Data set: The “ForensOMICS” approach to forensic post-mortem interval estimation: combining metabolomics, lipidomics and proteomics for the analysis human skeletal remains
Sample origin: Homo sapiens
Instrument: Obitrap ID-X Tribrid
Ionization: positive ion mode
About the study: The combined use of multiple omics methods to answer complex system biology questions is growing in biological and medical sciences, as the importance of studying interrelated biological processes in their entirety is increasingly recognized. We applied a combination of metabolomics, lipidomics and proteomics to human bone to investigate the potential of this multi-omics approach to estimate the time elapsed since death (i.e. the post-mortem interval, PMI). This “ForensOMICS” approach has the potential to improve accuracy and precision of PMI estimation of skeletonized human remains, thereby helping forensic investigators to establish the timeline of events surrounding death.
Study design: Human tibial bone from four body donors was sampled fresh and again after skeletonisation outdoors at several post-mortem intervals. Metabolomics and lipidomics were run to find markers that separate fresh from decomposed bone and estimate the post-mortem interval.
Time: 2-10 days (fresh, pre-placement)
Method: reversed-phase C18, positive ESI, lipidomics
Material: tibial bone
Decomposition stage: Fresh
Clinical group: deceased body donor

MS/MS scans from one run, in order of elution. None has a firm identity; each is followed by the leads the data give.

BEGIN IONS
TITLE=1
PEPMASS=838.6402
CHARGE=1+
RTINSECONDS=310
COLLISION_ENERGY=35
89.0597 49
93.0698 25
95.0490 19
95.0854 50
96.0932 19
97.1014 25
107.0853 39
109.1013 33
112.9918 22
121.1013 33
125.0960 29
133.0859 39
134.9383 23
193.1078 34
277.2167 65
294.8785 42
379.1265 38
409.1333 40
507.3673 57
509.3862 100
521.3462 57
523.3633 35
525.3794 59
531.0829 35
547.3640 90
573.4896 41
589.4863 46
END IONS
By mass alone: 125.0960 C8H13O+, 121.1013 C9H13+, 109.1013 C8H13+, 107.0853 C8H11+, 97.1014 C7H13+, 95.0854 C7H11+, 95.0490 C6H7O+, 93.0698 C7H9+, 89.0597 C4H9O2+. Commonly read as 89.0597 (polyethylene glycol unit), though other structures fit.

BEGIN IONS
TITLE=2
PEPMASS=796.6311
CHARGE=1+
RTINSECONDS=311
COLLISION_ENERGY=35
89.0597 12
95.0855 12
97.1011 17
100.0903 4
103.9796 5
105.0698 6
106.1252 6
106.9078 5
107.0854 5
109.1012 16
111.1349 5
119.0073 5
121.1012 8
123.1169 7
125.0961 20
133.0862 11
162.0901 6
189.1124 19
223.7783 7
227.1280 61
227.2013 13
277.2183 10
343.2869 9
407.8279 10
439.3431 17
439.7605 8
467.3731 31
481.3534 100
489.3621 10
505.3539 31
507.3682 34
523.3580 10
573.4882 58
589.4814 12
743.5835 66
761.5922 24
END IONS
Tentative composition C46H86NO9+.
Assigned peaks: 95.0855: C7H11+; 97.1011: C7H13+; 105.0698: C8H9+; 107.0854: C8H11+; 109.1012: C8H13+; 121.1012: C9H13+; 123.1169: C9H15+; 125.0961: C8H13O+; 189.1124: C9H17O4+; 227.1280: C12H19O4+; 227.2013: C14H27O2+; 439.3431: C26H47O5+; 467.3731: C28H51O5+; 481.3534: C28H49O6+; 507.3682: C30H51O6+; 573.4882: C37H65O4+; 589.4814: C37H65O5+; 743.5835: C46H79O7+ loss of 2 H2O + NH3; 761.5922: C46H81O8+ loss of H2O + NH3

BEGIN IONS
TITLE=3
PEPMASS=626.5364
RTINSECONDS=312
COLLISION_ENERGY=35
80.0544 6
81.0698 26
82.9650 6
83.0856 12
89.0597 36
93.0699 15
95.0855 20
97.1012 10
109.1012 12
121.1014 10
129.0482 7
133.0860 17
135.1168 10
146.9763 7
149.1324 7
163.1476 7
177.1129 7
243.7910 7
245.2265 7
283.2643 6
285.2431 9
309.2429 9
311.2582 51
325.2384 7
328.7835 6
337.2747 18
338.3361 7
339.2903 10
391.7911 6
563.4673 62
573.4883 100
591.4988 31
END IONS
Likely formula C37H68O6 ([M+NH4]+, ion C37H72NO6+). Confidence 0.95.
Assigned peaks: 81.0698: C6H9+; 83.0856: C6H11+; 93.0699: C7H9+; 95.0855: C7H11+; 97.1012: C7H13+; 109.1012: C8H13+; 121.1014: C9H13+; 135.1168: C10H15+; 149.1324: C11H17+; 163.1476: C12H19+; 245.2265: C18H29+; 283.2643: C18H35O2+; 285.2431: C17H33O3+; 309.2429: C19H33O3+; 311.2582: C19H35O3+; 325.2384: C19H33O4+; 337.2747: C21H37O3+; 339.2903: C21H39O3+; 563.4673: C35H63O5+ loss of C2H9NO; 573.4883: C37H65O4+ loss of 2 H2O + NH3; 591.4988: C37H67O5+ loss of H2O + NH3

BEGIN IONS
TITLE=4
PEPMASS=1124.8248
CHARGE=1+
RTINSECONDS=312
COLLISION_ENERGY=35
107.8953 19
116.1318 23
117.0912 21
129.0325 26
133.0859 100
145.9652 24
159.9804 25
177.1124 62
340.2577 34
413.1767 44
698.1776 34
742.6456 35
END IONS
By mass alone: 117.0912 C6H13O2+.

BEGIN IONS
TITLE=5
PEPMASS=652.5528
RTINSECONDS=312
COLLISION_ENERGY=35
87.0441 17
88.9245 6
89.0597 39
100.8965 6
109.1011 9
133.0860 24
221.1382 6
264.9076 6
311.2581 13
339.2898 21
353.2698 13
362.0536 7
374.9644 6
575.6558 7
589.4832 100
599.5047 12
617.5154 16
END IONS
Tentative composition C39H74NO6+. Confidence 0.71.
Assigned peaks: 87.0441: C4H7O2+; 109.1011: C8H13+; 311.2581: C19H35O3+; 339.2898: C21H39O3+; 353.2698: C21H37O4+; 589.4832: C37H65O5+ loss of C2H9NO; 599.5047: C39H67O4+ loss of 2 H2O + NH3; 617.5154: C39H69O5+ loss of H2O + NH3

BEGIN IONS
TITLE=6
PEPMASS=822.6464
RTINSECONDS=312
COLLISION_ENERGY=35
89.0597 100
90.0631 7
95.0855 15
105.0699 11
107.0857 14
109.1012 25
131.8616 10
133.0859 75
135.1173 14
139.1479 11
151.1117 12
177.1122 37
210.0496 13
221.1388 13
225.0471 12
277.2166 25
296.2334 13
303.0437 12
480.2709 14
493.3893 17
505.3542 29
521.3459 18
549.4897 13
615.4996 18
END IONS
By mass alone: 151.1117 C10H15O+, 139.1479 C10H19+, 135.1173 C10H15+, 109.1012 C8H13+, 107.0857 C8H11+, 105.0699 C8H9+, 95.0855 C7H11+, 89.0597 C4H9O2+. Commonly read as 89.0597 (polyethylene glycol unit), though other structures fit. The spectrum may be mixed.

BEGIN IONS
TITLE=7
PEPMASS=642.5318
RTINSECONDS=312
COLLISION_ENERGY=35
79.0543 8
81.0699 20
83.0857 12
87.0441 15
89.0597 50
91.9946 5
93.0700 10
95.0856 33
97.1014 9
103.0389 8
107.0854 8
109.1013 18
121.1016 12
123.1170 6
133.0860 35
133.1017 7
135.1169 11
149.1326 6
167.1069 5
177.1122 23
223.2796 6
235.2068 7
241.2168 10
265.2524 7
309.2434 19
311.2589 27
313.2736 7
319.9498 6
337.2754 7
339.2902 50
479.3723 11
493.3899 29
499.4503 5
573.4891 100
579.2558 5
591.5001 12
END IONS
By mass alone: 149.1326 C11H17+, 135.1169 C10H15+, 123.1170 C9H15+, 121.1016 C9H13+, 109.1013 C8H13+, 107.0854 C8H11+, 103.0389 C4H7O3+, 97.1014 C7H13+, 95.0856 C7H11+, 93.0700 C7H9+, 89.0597 C4H9O2+, 87.0441 C4H7O2+, 83.0857 C6H11+, 81.0699 C6H9+, 79.0543 C6H7+. Commonly read as 89.0597 (polyethylene glycol unit), though other structures fit. The spectrum may be mixed.

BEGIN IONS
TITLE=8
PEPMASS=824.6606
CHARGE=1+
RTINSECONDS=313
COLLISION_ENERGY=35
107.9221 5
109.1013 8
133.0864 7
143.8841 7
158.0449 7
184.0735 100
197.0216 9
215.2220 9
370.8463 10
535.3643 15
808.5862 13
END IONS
By mass alone: 109.1013 C8H13+.

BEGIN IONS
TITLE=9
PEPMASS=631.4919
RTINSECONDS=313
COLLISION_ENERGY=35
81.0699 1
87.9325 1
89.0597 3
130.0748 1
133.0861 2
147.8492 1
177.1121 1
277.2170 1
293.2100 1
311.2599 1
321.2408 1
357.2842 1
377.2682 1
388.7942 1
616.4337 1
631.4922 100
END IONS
Tentative composition C37H68NaO6+.
Assigned peaks: 81.0699: C6H9+; 277.2170: C18H29O2+; 321.2408: C18H34NaO3+; 377.2682: C23H37O4+; 631.4922: C37H68NaO6+ (precursor)

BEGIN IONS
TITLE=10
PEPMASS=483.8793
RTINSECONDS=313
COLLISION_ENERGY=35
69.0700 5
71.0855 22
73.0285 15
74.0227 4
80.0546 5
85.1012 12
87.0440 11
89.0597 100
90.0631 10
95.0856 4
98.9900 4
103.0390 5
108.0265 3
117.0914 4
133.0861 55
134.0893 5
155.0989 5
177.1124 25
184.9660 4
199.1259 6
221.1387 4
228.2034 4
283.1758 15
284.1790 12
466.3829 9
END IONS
By mass alone: 89.0597 C4H9O2+, 87.0440 C4H7O2+, 85.1012 C6H13+, 73.0285 C3H5O2+, 71.0855 C5H11+. Commonly read as 89.0597 (polyethylene glycol unit), though other structures fit. The spectrum may be mixed.

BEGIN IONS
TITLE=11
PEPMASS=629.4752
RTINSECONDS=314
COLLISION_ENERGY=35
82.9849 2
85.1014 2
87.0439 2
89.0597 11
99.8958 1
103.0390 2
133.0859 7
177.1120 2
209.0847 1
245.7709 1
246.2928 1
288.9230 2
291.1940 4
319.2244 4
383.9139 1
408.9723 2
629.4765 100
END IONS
Tentative composition C37H66NaO6+.
Assigned peaks: 85.1014: C6H13+; 87.0439: C4H7O2+; 103.0390: C4H7O3+; 291.1940: C16H28NaO3+; 319.2244: C18H32NaO3+; 629.4765: C37H66NaO6+ (precursor)

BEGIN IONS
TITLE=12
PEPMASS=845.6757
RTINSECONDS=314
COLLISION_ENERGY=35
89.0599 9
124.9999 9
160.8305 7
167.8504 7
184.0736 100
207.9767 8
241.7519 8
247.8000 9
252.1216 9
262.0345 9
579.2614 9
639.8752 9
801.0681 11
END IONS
Tentative composition C47H94N2O8P+. Confidence 0.51. The spectrum may be mixed.
Assigned peaks: 124.9999: C2H6O4P+; 184.0736: C5H15NO4P+

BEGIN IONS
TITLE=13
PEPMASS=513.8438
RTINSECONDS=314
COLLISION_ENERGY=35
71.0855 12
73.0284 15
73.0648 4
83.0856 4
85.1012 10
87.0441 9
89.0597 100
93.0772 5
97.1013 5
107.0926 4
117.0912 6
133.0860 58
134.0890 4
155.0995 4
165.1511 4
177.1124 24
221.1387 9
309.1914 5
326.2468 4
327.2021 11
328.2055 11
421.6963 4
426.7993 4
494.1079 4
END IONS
By mass alone: 117.0912 C6H13O2+, 89.0597 C4H9O2+, 87.0441 C4H7O2+, 85.1012 C6H13+, 73.0284 C3H5O2+, 71.0855 C5H11+. Commonly read as 89.0597 (polyethylene glycol unit), though other structures fit.

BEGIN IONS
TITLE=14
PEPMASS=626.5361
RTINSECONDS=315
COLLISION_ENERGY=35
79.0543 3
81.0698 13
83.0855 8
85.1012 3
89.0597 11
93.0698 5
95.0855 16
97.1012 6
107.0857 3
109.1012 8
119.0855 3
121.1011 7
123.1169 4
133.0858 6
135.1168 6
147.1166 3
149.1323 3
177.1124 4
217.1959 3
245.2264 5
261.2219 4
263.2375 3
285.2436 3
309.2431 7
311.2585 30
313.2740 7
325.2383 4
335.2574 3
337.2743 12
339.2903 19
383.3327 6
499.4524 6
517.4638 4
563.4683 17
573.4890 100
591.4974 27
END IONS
Likely formula C37H68O6 ([M+NH4]+, ion C37H72NO6+). Confidence 0.97.
Assigned peaks: 81.0698: C6H9+; 83.0855: C6H11+; 93.0698: C7H9+; 95.0855: C7H11+; 97.1012: C7H13+; 109.1012: C8H13+; 121.1011: C9H13+; 123.1169: C9H15+; 135.1168: C10H15+; 245.2264: C18H29+; 261.2219: C18H29O+; 309.2431: C19H33O3+; 311.2585: C19H35O3+; 313.2740: C19H37O3+; 337.2743: C21H37O3+; 339.2903: C21H39O3+; 499.4524: C34H59O2+; 517.4638: C34H61O3+; 563.4683: C35H63O5+ loss of C2H9NO; 573.4890: C37H65O4+ loss of 2 H2O + NH3; 591.4974: C37H67O5+ loss of H2O + NH3

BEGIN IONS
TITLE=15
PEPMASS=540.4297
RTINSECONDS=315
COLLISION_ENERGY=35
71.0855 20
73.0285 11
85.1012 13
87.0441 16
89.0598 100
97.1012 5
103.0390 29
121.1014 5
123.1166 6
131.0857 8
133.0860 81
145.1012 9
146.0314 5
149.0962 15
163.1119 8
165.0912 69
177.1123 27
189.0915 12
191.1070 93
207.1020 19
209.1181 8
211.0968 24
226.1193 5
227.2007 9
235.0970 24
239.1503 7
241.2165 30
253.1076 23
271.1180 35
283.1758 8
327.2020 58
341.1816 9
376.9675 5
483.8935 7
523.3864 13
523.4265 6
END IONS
By mass alone: 163.1119 C11H15O+, 149.0962 C10H13O+, 145.1012 C11H13+, 131.0857 C10H11+, 123.1166 C9H15+, 121.1014 C9H13+, 103.0390 C4H7O3+, 97.1012 C7H13+, 89.0598 C4H9O2+, 87.0441 C4H7O2+, 85.1012 C6H13+, 73.0285 C3H5O2+, 71.0855 C5H11+. Commonly read as 89.0598 (polyethylene glycol unit), though other structures fit.

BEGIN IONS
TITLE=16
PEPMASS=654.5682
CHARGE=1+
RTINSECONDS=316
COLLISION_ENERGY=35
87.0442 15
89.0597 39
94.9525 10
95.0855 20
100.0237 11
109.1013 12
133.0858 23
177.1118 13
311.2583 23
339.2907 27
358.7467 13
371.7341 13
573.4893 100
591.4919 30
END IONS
Likely formula C39H72O6 ([M+NH4]+, ion C39H76NO6+). A better scan would help confirm this. Confidence 0.78.
Assigned peaks: 87.0442: C4H7O2+; 95.0855: C7H11+; 109.1013: C8H13+; 311.2583: C19H35O3+; 339.2907: C21H39O3+; 573.4893: C37H65O4+ loss of C2H11NO2
